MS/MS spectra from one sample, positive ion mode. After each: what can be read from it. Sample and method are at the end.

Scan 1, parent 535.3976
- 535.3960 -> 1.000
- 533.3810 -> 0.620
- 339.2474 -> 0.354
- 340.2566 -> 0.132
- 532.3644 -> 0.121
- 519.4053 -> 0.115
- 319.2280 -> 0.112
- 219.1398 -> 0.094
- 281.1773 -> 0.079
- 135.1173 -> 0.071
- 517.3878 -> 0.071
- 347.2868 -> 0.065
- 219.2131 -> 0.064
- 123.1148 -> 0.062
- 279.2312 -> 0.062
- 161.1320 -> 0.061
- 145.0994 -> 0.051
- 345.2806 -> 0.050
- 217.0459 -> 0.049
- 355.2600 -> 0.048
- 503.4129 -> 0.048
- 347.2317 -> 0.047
Losses from the precursor: H2O to 517.3878. By mass alone: 161.1320 C12H17+, 135.1173 C10H15+. Formula: undetermined. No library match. RT 313 s.

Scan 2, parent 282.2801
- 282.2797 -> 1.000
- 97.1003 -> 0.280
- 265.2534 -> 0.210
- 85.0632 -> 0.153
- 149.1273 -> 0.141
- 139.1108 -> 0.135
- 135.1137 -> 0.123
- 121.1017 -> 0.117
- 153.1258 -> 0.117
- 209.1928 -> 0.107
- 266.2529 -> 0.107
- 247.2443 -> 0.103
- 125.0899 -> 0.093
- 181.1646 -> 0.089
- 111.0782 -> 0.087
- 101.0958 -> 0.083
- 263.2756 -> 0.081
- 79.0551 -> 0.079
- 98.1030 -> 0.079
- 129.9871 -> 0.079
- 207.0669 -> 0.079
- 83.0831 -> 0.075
Ion formula probably C18H36NO+. RT 314 s.

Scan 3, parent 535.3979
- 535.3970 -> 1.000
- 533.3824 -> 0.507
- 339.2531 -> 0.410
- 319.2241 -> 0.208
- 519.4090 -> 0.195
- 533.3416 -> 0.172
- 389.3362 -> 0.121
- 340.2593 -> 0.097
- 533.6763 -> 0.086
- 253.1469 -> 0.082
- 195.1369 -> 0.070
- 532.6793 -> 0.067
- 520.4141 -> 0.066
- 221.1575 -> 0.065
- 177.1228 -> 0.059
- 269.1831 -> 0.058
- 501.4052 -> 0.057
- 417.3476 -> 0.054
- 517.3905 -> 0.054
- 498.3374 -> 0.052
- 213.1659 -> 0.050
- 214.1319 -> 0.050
Losses from the precursor: H2S to 501.4052, C6H10O4 to 389.3362. Formula: undetermined. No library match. RT 314 s.

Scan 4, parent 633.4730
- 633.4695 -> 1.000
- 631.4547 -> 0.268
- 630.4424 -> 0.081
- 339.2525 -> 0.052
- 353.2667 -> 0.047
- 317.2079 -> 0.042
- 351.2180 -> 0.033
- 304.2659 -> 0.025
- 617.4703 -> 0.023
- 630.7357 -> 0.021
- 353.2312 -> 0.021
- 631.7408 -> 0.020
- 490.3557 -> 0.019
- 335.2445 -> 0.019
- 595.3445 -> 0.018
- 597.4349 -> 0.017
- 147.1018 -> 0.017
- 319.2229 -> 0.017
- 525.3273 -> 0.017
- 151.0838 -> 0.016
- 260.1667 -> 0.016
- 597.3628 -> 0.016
Ion formula probably C36H66NaO7+. This scan alone may not settle the call. RT 315 s.

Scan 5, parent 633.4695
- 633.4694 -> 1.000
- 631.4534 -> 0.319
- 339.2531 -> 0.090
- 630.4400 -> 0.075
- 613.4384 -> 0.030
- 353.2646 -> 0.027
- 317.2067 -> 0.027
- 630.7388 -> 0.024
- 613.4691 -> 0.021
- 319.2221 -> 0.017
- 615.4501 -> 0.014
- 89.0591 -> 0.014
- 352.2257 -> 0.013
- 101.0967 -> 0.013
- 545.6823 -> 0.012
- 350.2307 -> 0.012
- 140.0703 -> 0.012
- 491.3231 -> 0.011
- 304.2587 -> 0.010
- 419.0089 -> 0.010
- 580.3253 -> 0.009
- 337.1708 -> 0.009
Ion formula probably C36H66NaO7+. This scan alone may not settle the call. RT 315 s.

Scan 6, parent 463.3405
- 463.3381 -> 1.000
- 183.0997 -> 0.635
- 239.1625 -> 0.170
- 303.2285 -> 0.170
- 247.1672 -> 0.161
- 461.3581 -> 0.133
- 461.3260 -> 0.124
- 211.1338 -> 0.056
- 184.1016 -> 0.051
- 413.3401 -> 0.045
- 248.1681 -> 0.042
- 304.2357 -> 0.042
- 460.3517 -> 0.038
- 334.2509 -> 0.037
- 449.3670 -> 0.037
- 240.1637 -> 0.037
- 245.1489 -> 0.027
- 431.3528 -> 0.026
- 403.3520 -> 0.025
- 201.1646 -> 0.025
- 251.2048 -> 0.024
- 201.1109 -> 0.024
Ion formula probably C28H47O5+. (p = 0.55). RT 316 s.
Peak assignments: 183.0997: C10H15O3+ | 211.1338: C12H19O3+ | 239.1625: C14H23O3+ | 247.1672: C16H23O2+ | 303.2285: C20H31O2+ | 463.3381: precursor

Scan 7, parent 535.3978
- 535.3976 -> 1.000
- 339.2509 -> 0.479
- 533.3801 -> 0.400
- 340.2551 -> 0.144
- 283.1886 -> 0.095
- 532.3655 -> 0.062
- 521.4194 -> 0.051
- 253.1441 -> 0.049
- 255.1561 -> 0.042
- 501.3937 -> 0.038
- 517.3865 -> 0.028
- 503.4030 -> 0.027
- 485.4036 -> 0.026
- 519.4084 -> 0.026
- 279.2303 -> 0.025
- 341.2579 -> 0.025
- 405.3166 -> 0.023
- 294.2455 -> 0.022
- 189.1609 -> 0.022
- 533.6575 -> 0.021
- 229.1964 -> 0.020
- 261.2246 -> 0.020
Formula: undetermined. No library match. RT 316 s.

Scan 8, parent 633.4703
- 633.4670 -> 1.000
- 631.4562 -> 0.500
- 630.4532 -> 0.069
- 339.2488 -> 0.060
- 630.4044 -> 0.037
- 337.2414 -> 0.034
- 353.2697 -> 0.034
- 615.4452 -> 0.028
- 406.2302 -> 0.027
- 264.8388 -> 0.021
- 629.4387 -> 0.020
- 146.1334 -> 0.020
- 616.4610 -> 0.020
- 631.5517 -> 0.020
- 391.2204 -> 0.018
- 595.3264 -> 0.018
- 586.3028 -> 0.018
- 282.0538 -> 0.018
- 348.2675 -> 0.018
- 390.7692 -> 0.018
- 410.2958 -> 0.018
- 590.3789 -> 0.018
Ion formula probably C36H66NaO7+. This scan alone may not settle the call. RT 316 s.

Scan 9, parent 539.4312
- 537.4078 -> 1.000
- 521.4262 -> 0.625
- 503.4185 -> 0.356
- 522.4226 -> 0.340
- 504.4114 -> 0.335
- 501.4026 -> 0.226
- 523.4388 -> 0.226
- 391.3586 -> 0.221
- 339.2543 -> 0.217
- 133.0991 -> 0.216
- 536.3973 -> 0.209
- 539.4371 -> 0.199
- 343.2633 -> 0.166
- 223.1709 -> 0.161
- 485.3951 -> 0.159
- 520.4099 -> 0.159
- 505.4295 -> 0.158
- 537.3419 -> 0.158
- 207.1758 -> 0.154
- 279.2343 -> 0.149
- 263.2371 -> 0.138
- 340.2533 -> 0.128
Ion formula probably C32H59O6+. This scan alone may not settle the call. RT 317 s.

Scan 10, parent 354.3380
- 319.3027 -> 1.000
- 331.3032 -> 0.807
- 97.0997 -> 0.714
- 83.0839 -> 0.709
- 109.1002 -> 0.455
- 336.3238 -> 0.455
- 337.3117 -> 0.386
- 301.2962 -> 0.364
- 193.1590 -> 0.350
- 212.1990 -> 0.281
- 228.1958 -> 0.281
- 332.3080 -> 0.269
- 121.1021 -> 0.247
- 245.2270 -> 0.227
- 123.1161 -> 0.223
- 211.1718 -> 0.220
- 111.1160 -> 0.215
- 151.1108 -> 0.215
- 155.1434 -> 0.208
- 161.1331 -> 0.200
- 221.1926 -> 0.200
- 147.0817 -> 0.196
Ion formula probably C22H44NO2+. (p = 0.55). RT 318 s.
Peak assignments: 83.0839: C6H11+ | 97.0997: C7H13+ | 109.1002: C8H13+ | 111.1160: C8H15+ | 121.1021: C9H13+ | 123.1161: C9H15+ | 151.1108: C10H15O+ | 155.1434: C10H19O+ | 161.1331: C12H17+ | 193.1590: C13H21O+ | 212.1990: C13H26NO+ | 228.1958: C13H26NO2+ | 336.3238: C22H42NO+ loss of H2O | 337.3117: C22H41O2+ loss of NH3

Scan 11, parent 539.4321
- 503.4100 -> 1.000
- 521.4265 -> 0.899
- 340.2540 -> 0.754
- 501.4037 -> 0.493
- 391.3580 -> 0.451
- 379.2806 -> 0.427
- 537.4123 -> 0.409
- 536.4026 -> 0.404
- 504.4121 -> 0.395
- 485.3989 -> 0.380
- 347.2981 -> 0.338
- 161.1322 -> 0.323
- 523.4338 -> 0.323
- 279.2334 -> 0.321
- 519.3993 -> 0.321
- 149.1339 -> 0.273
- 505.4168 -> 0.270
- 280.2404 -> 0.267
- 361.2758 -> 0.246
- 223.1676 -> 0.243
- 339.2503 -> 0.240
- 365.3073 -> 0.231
Ion formula probably C32H59O6+. This scan alone may not settle the call. RT 318 s.

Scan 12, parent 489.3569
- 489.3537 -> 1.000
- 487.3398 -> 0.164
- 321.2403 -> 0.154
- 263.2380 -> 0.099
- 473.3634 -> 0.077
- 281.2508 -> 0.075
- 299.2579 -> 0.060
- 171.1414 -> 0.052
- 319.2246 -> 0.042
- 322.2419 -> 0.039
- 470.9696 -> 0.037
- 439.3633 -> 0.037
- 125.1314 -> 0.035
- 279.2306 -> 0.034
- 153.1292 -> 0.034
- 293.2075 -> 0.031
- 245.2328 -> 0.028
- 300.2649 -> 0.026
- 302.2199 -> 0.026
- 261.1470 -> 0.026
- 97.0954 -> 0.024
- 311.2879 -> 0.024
Ion formula probably C30H49O5+. RT 319 s.

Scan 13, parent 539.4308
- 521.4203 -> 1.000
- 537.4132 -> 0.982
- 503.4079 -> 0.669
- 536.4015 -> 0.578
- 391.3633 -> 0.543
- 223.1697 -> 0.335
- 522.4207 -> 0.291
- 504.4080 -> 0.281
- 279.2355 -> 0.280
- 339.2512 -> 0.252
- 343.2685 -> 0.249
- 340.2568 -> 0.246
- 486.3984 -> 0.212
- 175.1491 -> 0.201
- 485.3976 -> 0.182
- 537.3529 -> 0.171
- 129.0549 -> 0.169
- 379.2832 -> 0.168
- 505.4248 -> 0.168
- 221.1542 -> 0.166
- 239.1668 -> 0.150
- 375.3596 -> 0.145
Ion formula probably C32H59O6+. RT 320 s.

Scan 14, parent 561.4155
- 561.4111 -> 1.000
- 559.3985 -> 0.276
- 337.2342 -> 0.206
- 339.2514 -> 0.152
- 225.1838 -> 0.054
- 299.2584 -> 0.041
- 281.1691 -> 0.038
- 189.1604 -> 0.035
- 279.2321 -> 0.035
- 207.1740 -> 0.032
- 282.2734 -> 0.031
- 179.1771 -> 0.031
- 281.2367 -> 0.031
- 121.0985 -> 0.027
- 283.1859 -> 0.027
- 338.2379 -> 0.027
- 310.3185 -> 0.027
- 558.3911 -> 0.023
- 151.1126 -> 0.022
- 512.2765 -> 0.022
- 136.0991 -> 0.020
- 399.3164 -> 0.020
Ion formula probably C32H58NaO6+. This scan alone may not settle the call. (p = 0.69). RT 320 s.
Peak assignments: 151.1126: C10H15O+ | 207.1740: C14H23O+ | 279.2321: C18H31O2+ | 281.1691: C14H26NaO4+ | 283.1859: C14H28NaO4+ | 299.2584: C18H35O3+ | 561.4111: precursor

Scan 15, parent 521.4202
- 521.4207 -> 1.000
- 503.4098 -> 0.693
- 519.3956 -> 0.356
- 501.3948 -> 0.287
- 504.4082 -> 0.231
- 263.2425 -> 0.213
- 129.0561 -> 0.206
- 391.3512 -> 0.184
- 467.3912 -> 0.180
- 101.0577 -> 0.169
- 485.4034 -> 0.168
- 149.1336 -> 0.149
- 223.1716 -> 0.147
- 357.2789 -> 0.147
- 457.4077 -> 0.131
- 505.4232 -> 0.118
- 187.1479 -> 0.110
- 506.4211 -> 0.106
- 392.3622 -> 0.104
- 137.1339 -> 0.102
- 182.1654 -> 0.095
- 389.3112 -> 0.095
Ion formula probably C32H57O5+. This scan alone may not settle the call. RT 320 s.

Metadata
Species: Homo sapiens
MS platform: maXis
Project: DrugMetabolism
